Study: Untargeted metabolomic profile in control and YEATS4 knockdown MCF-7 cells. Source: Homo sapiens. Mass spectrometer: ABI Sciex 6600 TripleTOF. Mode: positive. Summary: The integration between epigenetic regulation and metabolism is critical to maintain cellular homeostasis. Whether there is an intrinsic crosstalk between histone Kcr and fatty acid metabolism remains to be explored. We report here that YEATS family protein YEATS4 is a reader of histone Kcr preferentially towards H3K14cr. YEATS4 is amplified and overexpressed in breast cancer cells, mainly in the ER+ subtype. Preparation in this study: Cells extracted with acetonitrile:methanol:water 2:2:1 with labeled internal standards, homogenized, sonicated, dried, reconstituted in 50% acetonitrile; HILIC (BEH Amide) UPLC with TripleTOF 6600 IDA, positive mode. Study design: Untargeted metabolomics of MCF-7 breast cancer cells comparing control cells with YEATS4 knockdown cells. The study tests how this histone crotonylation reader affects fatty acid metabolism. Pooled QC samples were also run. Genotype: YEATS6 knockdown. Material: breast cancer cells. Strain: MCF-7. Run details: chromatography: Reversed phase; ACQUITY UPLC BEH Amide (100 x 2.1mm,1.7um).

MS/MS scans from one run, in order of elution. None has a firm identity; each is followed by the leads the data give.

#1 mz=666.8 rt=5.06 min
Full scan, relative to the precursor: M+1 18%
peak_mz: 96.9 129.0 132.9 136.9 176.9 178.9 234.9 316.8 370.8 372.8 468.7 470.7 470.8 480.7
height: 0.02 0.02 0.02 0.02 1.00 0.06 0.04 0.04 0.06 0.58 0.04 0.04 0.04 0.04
Reads as inorganic or metal-containing ion. A better scan would help confirm this. Confidence 0.78.

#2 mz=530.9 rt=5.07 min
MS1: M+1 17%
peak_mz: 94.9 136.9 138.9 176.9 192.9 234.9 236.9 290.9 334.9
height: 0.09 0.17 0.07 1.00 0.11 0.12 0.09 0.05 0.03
Reads as inorganic or metal-containing ion. Confidence 0.80.

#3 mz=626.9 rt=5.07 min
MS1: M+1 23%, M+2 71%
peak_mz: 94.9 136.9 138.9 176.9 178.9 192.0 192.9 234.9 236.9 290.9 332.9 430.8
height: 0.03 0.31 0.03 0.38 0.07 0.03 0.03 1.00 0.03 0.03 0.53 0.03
Reads as inorganic or metal-containing ion. Confidence 0.80.

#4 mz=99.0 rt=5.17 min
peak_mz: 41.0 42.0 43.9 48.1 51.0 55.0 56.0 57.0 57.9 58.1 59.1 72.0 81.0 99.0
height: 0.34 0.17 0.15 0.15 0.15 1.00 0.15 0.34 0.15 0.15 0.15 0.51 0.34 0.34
Reads as inorganic or metal-containing ion. A better scan would help confirm this. Confidence 0.78.

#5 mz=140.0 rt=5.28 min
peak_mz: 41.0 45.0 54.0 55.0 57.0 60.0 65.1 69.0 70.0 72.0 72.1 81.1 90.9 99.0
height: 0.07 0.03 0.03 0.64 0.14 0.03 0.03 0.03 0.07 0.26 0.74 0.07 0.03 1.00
Reads as inorganic or metal-containing ion. A better scan would help confirm this. Confidence 0.78.

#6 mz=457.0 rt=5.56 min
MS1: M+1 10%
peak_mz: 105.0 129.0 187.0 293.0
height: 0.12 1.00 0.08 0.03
Reads as inorganic or metal-containing ion. Confidence 0.80.

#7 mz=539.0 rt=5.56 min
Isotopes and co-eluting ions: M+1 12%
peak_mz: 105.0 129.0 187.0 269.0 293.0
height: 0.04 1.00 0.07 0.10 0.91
Reads as inorganic or metal-containing ion. Confidence 0.80.

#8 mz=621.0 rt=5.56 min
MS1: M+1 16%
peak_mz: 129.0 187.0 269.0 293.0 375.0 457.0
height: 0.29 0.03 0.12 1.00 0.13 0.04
Reads as inorganic or metal-containing ion. Confidence 0.80.

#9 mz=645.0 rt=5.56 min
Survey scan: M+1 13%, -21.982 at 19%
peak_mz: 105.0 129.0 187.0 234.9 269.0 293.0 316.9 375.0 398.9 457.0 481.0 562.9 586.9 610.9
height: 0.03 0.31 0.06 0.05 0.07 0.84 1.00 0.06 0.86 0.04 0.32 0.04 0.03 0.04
Reads as inorganic or metal-containing ion. Confidence 0.80.

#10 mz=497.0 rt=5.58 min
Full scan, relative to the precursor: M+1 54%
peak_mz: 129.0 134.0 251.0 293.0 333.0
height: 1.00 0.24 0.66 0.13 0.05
Reads as inorganic or metal-containing ion. Confidence 0.80.

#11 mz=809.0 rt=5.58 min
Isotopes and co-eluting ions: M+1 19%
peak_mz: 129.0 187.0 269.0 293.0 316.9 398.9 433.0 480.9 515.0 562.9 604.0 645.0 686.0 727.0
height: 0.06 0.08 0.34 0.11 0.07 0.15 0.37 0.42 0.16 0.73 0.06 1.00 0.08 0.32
Probably not a sample metabolite as such: salt cluster ion, C16H26O22SNa9+. Confidence 0.53.

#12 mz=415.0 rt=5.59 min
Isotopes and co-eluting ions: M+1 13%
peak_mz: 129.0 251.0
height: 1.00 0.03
Reads as inorganic or metal-containing ion. A better scan would help confirm this. Confidence 0.78.

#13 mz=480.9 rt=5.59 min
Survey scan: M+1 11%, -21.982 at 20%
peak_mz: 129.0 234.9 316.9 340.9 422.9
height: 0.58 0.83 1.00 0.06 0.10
Reads as inorganic or metal-containing ion. Confidence 0.80.

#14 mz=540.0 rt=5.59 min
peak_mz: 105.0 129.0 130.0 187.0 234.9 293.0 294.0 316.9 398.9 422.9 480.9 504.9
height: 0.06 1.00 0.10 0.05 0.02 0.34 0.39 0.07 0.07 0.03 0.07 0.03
Reads as inorganic or metal-containing ion. Confidence 0.80.

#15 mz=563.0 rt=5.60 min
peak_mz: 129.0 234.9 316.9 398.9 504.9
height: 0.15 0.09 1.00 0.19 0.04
Reads as inorganic or metal-containing ion. Confidence 0.80.

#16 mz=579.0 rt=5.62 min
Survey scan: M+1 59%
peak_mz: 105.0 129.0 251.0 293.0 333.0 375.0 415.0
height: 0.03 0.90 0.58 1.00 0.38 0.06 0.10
Reads as inorganic or metal-containing ion. Confidence 0.80.

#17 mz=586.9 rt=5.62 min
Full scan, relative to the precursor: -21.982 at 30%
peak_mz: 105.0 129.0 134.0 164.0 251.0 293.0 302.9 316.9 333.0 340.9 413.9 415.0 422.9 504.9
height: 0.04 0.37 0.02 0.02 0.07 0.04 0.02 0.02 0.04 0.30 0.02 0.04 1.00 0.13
Reads as inorganic or metal-containing ion. Confidence 0.80.

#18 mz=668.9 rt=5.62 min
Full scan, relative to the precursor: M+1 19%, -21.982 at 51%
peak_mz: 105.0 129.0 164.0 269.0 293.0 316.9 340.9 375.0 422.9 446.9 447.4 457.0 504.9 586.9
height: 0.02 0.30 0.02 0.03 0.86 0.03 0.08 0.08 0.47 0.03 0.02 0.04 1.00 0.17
Reads as inorganic or metal-containing ion. Confidence 0.80.

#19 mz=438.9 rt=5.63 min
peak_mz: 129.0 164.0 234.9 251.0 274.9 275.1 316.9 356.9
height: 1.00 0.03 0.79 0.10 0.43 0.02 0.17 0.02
Reads as inorganic or metal-containing ion. Confidence 0.80.

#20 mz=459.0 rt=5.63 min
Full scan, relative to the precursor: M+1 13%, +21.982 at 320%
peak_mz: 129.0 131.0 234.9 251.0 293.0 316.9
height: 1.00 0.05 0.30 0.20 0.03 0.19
Reads as inorganic or metal-containing ion. Confidence 0.80.

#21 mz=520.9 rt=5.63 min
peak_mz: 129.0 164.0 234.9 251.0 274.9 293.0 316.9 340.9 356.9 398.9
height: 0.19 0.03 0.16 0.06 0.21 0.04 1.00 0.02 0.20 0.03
Reads as inorganic or metal-containing ion. Confidence 0.80.

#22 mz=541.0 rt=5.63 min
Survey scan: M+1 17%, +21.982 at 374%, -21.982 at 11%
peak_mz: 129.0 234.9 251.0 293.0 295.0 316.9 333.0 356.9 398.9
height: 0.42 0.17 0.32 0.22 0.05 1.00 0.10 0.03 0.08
Reads as inorganic or metal-containing ion. Confidence 0.80.

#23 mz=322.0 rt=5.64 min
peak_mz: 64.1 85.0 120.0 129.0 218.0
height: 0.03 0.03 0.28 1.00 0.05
Reads as inorganic or metal-containing ion. Confidence 0.80.

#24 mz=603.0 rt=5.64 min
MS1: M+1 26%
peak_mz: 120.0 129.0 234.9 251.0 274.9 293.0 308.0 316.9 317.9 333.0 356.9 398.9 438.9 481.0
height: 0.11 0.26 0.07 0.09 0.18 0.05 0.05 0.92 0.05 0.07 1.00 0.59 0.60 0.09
Reads as inorganic or metal-containing ion. Confidence 0.80.

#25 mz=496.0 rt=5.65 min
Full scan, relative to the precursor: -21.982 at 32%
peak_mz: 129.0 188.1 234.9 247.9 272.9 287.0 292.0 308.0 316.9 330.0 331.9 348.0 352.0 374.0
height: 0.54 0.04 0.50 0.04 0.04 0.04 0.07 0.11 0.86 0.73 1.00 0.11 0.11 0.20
Reads as inorganic or metal-containing ion. Confidence 0.80.

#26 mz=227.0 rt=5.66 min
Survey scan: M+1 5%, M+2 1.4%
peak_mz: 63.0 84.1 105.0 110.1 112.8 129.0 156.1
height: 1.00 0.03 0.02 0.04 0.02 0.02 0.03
Reads as inorganic or metal-containing ion. Confidence 0.80.

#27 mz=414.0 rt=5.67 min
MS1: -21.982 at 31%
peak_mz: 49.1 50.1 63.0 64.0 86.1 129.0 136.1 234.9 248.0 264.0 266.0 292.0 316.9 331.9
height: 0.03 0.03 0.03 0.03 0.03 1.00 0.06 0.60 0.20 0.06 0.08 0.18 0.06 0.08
Reads as inorganic or metal-containing ion. Confidence 0.80.

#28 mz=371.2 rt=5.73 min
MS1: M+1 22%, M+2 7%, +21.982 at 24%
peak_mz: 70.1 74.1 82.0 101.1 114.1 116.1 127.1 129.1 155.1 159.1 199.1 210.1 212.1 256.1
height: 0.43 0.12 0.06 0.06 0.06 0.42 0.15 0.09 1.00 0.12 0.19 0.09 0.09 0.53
Tentatively Arginine, NC(N)=NCCCC(N)C(=O)O (C6H14N4O2, [2M+Na]+). Another ion of the same compound would help confirm this. Confidence 0.66.

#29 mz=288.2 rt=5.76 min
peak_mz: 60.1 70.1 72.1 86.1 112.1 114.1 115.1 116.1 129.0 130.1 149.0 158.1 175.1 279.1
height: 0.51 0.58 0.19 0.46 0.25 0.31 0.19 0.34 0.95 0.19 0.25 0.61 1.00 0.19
Ion formula probably C14H26NO5+. This spectrum alone may not be enough to confirm it.
